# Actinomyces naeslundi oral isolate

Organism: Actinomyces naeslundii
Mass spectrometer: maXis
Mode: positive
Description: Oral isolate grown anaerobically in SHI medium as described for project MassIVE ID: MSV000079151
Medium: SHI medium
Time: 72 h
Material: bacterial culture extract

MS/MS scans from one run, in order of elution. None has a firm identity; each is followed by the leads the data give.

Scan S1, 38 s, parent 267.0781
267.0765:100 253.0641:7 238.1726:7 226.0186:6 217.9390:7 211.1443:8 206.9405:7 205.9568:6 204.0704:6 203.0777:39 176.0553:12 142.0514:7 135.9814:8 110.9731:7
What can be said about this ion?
Ion formula probably C10H16N2NaO3S+. Another ion of the same compound would help confirm this.

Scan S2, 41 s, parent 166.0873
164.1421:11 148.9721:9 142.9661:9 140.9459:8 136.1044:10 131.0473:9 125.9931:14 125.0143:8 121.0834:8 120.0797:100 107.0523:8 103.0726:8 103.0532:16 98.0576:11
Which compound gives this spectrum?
Likely formula C9H11NO2 ([M+H]+, ion C9H12NO2+). Estimated probability 0.90.
Peak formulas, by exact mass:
- 103.0532 C8H7+ (loss of CH5NO2)
- 120.0797 C8H10N+ (loss of CH2O2)
Structure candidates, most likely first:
- Phenylalanine, NC(Cc1ccccc1)C(=O)O as [M+H]+ 0.16
- Cinnamic acid, O=C(O)C=Cc1ccccc1 as [M+NH4]+ 0.06
- not listed 0.78

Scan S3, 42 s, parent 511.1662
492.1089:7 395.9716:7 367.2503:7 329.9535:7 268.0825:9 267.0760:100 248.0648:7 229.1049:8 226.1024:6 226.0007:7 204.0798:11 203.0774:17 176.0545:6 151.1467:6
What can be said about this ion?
Ion formula probably C20H32N4NaO6S2+. This scan alone may not settle the call. Estimated probability 0.79.
Peak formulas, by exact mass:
- 151.1467 C11H19+
- 248.0648 C11H10N3O4+

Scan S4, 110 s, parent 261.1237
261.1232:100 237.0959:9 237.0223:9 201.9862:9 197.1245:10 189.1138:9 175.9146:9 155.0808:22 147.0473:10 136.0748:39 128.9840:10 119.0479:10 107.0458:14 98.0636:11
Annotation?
Tentatively cyclo(tyrosyl-prolyl), O=C1NC(Cc2ccc(O)cc2)C(=O)N2CCCC12 or a related isomer (C14H16N2O3, [M+H]+).

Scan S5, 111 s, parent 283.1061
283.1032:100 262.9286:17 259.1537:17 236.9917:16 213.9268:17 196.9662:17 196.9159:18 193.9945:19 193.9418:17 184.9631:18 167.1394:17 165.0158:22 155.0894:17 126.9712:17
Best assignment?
Ion formula probably C14H16N2NaO3+. Another ion of the same compound would help confirm this. Some main peaks are unassigned, so the spectrum may be mixed.

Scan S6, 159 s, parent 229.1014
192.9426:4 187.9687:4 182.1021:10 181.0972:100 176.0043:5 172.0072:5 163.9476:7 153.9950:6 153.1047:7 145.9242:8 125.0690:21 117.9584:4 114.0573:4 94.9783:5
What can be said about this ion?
Ion formula probably C10H17N2O2S+. Estimated probability 0.58.
Peak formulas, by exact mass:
- 181.0972 C9H13N2O2+ (loss of CH4S)
Structure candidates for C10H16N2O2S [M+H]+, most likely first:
- cyclo(methionylpropyl), CSCCC1NC(=O)C2CCCN2C1=O 0.38
- not listed 0.62

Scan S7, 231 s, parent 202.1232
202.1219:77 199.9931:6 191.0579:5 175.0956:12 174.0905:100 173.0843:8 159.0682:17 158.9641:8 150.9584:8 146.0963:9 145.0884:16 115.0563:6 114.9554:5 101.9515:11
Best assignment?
Ion formula probably C13H16NO+. Estimated probability 0.63.
Peak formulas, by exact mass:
- 145.0884 C10H11N+•
- 146.0963 C10H12N+ (loss of C3H4O)
- 159.0682 C10H9NO+•
- 174.0905 C11H12NO+ (loss of C2H4)
- 202.1219 C13H16NO+ (precursor)
Structure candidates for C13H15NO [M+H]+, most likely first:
- 6-ethoxy-2,4-dimethylquinoline, CCOc1ccc2nc(C)cc(C)c2c1 0.37
- not listed 0.63

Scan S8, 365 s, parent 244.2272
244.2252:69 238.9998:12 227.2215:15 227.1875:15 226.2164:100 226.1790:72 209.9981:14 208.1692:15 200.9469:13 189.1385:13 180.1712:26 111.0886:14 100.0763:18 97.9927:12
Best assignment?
Ion formula probably C14H30NO2+. Some main peaks are unassigned, so the spectrum may be mixed.
